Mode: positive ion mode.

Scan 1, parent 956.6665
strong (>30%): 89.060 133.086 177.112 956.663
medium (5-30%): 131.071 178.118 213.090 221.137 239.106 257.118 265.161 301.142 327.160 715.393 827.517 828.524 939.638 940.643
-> Precursor loses NH3 to 939.638. Fragments with one fitting formula: 89.060 C4H9O2+. Possible markers: 89.060 (polyethylene glycol unit). No formula scored well. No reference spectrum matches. RT = 503 s

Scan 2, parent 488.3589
strong (>30%): 89.060 121.065 [C8H9O+] 133.087 147.081 165.091 209.118 [C12H17O3+] 233.191 277.216 359.207 [C18H31O7+ (*c1ccc(OCCOCCOCCOCCOCCOCCO)cc1)]
medium (5-30%): 149.095 [C10H13O+] 177.112 234.195 271.155 [C14H23O5+] 278.219 307.109 315.183 [C16H27O6+ (loss of C10H23NO)] 360.212 471.330 [C26H47O7+ (loss of NH3)]
-> Likely CC(C)(C)CC(C)(C)c1ccc(OCCOCCOCCOCCOCCOCCO)cc1 (C26H46O7, [M+NH4]+). Likely class: Benzene and substituted derivatives. RT = 503 s.
Possible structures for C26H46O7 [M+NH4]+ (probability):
- CC(C)(C)CC(C)(C)c1ccc(OCCOCCOCCOCCOCCOCCO)cc1, p=0.70
- something else, p=0.30

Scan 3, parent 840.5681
strong (>30%): 89.060 [C4H9O2+] 133.086 177.113 277.217 [C18H29O2+] 840.569 [C42H82NO15+ (precursor)]
medium (5-30%): 87.045 [C4H7O2+] 121.064 [C8H9O+] 131.071 134.089 147.081 165.093 175.097 221.144 233.190 234.190 321.240 823.551 [C42H79O15+ (loss of NH3)] 839.060
-> Tentative composition C42H82NO15+. RT = 512 s.
Possible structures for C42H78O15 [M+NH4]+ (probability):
- Triton X-100.14, CC(C)(C)CC(C)(C)c1ccc(OCCOCCOCCOCCOCCOCCOCCOCCOCCOCCOCCOCCOCCOCCO)cc1, p=0.30
- CCCCCCCCc1ccc(OCCOCCOCCOCCOCCOCCOCCOCCOCCOCCOCCOCCOCCOCCO)cc1, p=0.15
- something else, p=0.55

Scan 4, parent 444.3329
strong (>30%): 89.060 121.065 [C8H9O+] 133.086 165.091 209.116 [C12H17O3+] 233.190 277.217 315.181 [C16H27O6+ (loss of C8H19N)]
medium (5-30%): 80.948 93.071 [C7H9+] 122.069 147.079 166.094 227.134 234.193 278.223 316.186 427.306 [C24H43O6+ (loss of NH3)]
-> [M+NH4]+ of C24H42O6; best candidate, uncertain: CC(C)(C)CC(C)(C)c1ccc(OCCOCCOCCOCCOCCO)cc1. Likely class: Benzene and substituted derivatives. RT = 513 s.
Possible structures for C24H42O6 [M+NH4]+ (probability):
- CC(C)(C)CC(C)(C)c1ccc(OCCOCCOCCOCCOCCO)cc1, p=0.66
- CCCCCC(C)(C)c1ccc(OCCOCCOCCOCCOCCO)cc1, p=0.04
- something else, p=0.30

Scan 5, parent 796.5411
strong (>30%): 89.061 [C4H9O2+] 133.086 177.113 233.190 277.216 [C18H29O2+] 796.541 [C40H78NO14+ (precursor)]
medium (5-30%): 121.066 [C8H9O+] 147.081 165.092 175.096 191.105 209.117 [C12H17O3+] 221.139 234.195 259.204 [C18H27O+] 278.220 779.514 [C40H75O14+ (loss of NH3)] 780.524
-> [M+NH4]+ of C40H74O14; a weak lead is Triton X-100.13, CC(C)(C)CC(C)(C)c1ccc(OCCOCCOCCOCCOCCOCCOCCOCCOCCOCCOCCOCCOCCO)cc1 or something close to it. RT = 515 s.
Possible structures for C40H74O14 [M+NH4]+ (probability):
- Triton X-100.13, CC(C)(C)CC(C)(C)c1ccc(OCCOCCOCCOCCOCCOCCOCCOCCOCCOCCOCCOCCOCCO)cc1, p=0.33
- CCCCCCCCc1ccc(OCCOCCOCCOCCOCCOCCOCCOCCOCCOCCOCCOCCOCCO)cc1, p=0.11
- something else, p=0.56

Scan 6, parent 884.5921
strong (>30%): 89.061 [C4H9O2+] 133.086 177.111 233.190 277.217 [C18H29O2+] 884.591 [C44H86NO16+ (precursor)]
medium (5-30%): 131.072 149.098 [C10H13O+] 165.090 175.096 221.141 256.817 278.219 321.243 [C20H33O3+] 488.659 546.619 867.577 [C44H83O16+ (loss of NH3)] 868.560 [C43H82NO16+ (loss of CH4)]
-> Tentative composition C44H86NO16+. RT = 515 s.
Possible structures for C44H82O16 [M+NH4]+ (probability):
- CC(C)(C)CC(C)(C)c1ccc(OCCOCCOCCOCCOCCOCCOCCOCCOCCOCCOCCOCCOCCOCCOCCO)cc1, p=0.22
- CCCCCCCCc1ccc(OCCOCCOCCOCCOCCOCCOCCOCCOCCOCCOCCOCCOCCOCCOCCO)cc1, p=0.12
- something else, p=0.66

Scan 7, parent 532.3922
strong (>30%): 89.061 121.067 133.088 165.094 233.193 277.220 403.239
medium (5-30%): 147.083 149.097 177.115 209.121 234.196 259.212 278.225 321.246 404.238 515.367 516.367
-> Precursor loses NH3 to 515.367. Fragments with one fitting formula: 149.097 C10H13O+, 89.061 C4H9O2+. Possible markers: 89.061 (polyethylene glycol unit). No formula scored well. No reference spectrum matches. RT = 533 s

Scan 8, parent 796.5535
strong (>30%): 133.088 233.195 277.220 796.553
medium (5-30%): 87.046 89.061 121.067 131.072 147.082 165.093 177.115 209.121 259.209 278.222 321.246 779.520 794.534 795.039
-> Fragments with one fitting formula: 89.061 C4H9O2+. Possible markers: 89.061 (polyethylene glycol unit). No formula scored well. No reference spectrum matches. RT = 533 s

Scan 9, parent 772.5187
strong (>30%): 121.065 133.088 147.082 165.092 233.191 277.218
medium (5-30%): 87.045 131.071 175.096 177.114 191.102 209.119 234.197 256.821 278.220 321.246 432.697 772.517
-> Fragments with one fitting formula: 87.045 C4H7O2+. No formula scored well. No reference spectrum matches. RT = 536 s

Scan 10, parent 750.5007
strong (>30%): 133.087 165.091 177.113 233.191 277.217 [C18H29O2+]
medium (5-30%): 87.045 [C4H7O2+] 89.061 [C4H9O2+] 121.065 [C8H9O+] 131.070 147.080 175.097 209.116 [C12H17O3+] 234.195 259.206 [C18H27O+] 278.220 321.242 [C20H33O3+] 735.487 750.502 [C38H72NO13+ (precursor)]
-> Tentative composition C38H72NO13+. This spectrum alone may not be enough to confirm it. RT = 538 s.
Possible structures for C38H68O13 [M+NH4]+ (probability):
- CCCCCCCCCc1ccc(OCCOCCOCCOCCOCCOCCOCCOCCOCCOCCOCCC(=O)O)cc1, p=0.17
- CCCCCCCCCc1ccc(OCCOCCOCCOCCOCCOCCOCCOCCOCCOCCOCC(=O)OC)cc1, p=0.04
- something else, p=0.79

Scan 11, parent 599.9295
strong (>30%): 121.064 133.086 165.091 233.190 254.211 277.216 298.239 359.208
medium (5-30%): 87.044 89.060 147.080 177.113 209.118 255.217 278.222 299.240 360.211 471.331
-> Fragments with one fitting formula: 89.060 C4H9O2+, 87.044 C4H7O2+. No formula scored well. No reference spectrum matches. RT = 538 s

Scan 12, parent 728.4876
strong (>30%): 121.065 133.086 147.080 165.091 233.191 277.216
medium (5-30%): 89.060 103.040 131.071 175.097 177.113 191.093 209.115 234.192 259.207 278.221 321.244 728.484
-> Fragments with one fitting formula: 89.060 C4H9O2+. Possible markers: 89.060 (polyethylene glycol unit). No formula scored well. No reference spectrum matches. RT = 539 s

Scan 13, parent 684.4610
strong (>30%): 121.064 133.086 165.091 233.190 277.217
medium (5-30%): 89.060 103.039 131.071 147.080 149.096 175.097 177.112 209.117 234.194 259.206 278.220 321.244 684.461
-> Fragments with one fitting formula: 103.039 C4H7O3+, 89.060 C4H9O2+. Possible markers: 89.060 (polyethylene glycol unit). No formula scored well. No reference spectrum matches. RT = 541 s

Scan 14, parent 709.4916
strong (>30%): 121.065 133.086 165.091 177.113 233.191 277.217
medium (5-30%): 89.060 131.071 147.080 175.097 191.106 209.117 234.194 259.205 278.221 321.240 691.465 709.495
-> C36H70NO12+; most likely C36H66O12 as [M+NH4]+. No structure assigned. What was isolated is the M+1 isotope of that ion. RT = 542 s

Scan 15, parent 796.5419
strong (>30%): 89.060 [C4H9O2+] 133.086 177.111 233.189 277.217 [C18H29O2+] 779.513 [C40H75O14+ (loss of NH3)] 796.540 [C40H78NO14+ (precursor)]
medium (5-30%): 121.065 [C8H9O+] 131.069 165.090 175.097 219.125 [C10H19O5+] 221.140 234.192 259.206 [C18H27O+] 278.219 689.410 780.509 [C39H74NO14+ (loss of CH4)]
-> C40H78NO14+; most likely C40H74O14 as [M+NH4]+. No structure assigned. RT = 542 s.
Possible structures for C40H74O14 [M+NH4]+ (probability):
- Triton X-100.13, CC(C)(C)CC(C)(C)c1ccc(OCCOCCOCCOCCOCCOCCOCCOCCOCCOCCOCCOCCOCCO)cc1, p=0.27
- CCCCCCCCc1ccc(OCCOCCOCCOCCOCCOCCOCCOCCOCCOCCOCCOCCOCCO)cc1, p=0.13
- something else, p=0.60

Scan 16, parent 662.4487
strong (>30%): 121.065 [C8H9O+] 133.086 165.091 233.190 277.217 [C18H29O2+]
medium (5-30%): 87.045 [C4H7O2+] 89.060 [C4H9O2+] 103.039 [C4H7O3+] 131.071 147.080 149.096 [C10H13O+] 175.097 177.112 209.118 [C12H17O3+] 234.193 259.205 [C18H27O+] 278.220 321.242 [C20H33O3+]
-> [M+NH4]+ of C34H60O11; a weak lead is CCCCCCCCc1ccc(OCCOCCOCCOCCOCCOCCOCCOCCOCCOC(C)=O)cc1 or something close to it. RT = 543 s.
Possible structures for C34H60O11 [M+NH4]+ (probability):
- CCCCCCCCc1ccc(OCCOCCOCCOCCOCCOCCOCCOCCOCCOC(C)=O)cc1, p=0.22
- CC(=O)OCCOCCOCCOCCOCCOCCOCCOCCOCCOc1ccc(C(C)(C)CC(C)(C)C)cc1 (in silico), p=0.06
- something else, p=0.72

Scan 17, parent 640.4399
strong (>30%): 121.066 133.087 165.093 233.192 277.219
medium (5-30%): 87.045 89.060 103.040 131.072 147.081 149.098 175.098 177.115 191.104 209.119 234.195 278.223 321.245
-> Fragments with one fitting formula: 149.098 C10H13O+, 89.060 C4H9O2+, 87.045 C4H7O2+. Candidate ion formulas, none certain: C33H63NNaO9+, score 0.12. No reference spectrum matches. RT = 545 s

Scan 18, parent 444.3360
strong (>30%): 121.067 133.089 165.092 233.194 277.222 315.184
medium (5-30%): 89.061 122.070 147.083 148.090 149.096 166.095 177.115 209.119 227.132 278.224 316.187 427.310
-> Composition C24H46NO6+; not identified further. RT = 545 s

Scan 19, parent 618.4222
strong (>30%): 121.065 [C8H9O+] 133.086 165.091 233.190 277.217 [C18H29O2+]
medium (5-30%): 87.044 [C4H7O2+] 89.060 [C4H9O2+] 103.039 [C4H7O3+] 131.071 147.080 149.097 [C10H13O+] 175.096 177.113 209.117 [C12H17O3+] 234.194 278.221 540.007 558.017
-> [M+NH4]+ of C32H56O10; a weak lead is CCCCCCCCc1ccc(OCCOCCOCCOCCOCCOCCOCCOCCOC(C)=O)cc1 or something close to it. RT = 547 s.
Possible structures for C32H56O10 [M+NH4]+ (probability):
- CCCCCCCCc1ccc(OCCOCCOCCOCCOCCOCCOCCOCCOC(C)=O)cc1, p=0.28
- CC(=O)OCCOCCOCCOCCOCCOCCOCCOCCOc1ccc(C(C)(C)CC(C)(C)C)cc1 (in silico), p=0.11
- something else, p=0.61

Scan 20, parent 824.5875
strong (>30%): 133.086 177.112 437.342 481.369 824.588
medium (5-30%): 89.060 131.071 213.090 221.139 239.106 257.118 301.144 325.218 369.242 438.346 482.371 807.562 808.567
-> Precursor loses NH3 to 807.562. Fragments with one fitting formula: 89.060 C4H9O2+. Possible markers: 89.060 (polyethylene glycol unit). No formula scored well. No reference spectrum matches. RT = 548 s

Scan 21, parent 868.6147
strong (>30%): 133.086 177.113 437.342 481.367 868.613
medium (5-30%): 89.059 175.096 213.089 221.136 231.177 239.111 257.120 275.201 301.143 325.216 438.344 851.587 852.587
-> Precursor loses NH3 to 851.587. Fragments with one fitting formula: 89.059 C4H9O2+. Possible markers: 89.059 (polyethylene glycol unit). No formula scored well. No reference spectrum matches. RT = 548 s

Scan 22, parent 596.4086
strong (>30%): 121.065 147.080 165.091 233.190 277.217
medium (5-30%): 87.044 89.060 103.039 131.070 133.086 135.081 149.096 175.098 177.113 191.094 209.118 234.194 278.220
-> Fragments with one fitting formula: 103.039 C4H7O3+, 89.060 C4H9O2+, 87.044 C4H7O2+. Possible markers: 89.060 (polyethylene glycol unit). No formula scored well. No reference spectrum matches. RT = 549 s

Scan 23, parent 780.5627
strong (>30%): 133.086 177.113 325.216 [C22H29O2+] 437.342 438.346 481.367 763.536 [C44H75O10+ (loss of NH3)] 780.561 [C44H78NO10+ (precursor)]
medium (5-30%): 89.060 157.084 213.092 [C14H13O2+] 239.106 [C16H15O2+] 257.118 [C16H17O3+] 301.143 [C18H21O4+] 369.244 [C24H33O3+] 482.371 651.412 [C36H59O10+ (loss of C8H19N)] 764.537 [C43H74NO10+ (loss of CH4)]
-> Tentative composition C44H78NO10+. RT = 550 s

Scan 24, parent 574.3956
strong (>30%): 89.060 [C4H9O2+] 121.065 [C8H9O+] 133.086 147.080 165.091 233.190 277.217 [C18H29O2+]
medium (5-30%): 87.044 [C4H7O2+] 103.039 [C4H7O3+] 131.071 149.096 [C10H13O+] 177.114 209.119 [C12H17O3+] 234.194 259.206 [C18H27O+] 278.219 447.259 [C22H39O9+ (loss of C8H17N)] 559.384
-> [M+NH4]+ of C30H52O9; a weak lead is CCCCCCCCc1ccc(OCCOCCOCCOCCOCCOCCOCCC(=O)OC)cc1 or something close to it. RT = 552 s.
Possible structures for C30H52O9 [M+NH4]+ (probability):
- CCCCCCCCc1ccc(OCCOCCOCCOCCOCCOCCOCCC(=O)OC)cc1, p=0.18
- something else, p=0.82

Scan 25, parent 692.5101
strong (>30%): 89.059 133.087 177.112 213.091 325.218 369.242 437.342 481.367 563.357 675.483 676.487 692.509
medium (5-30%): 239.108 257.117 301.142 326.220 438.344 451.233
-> Precursor loses NH3 to 675.483. Fragments with one fitting formula: 89.059 C4H9O2+. Possible markers: 89.059 (polyethylene glycol unit). No formula scored well. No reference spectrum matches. RT = 553 s

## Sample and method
MS platform: maXis
Method: C18 RP-UHPLC, Bruker maXis Impact
Run type: blank
Study: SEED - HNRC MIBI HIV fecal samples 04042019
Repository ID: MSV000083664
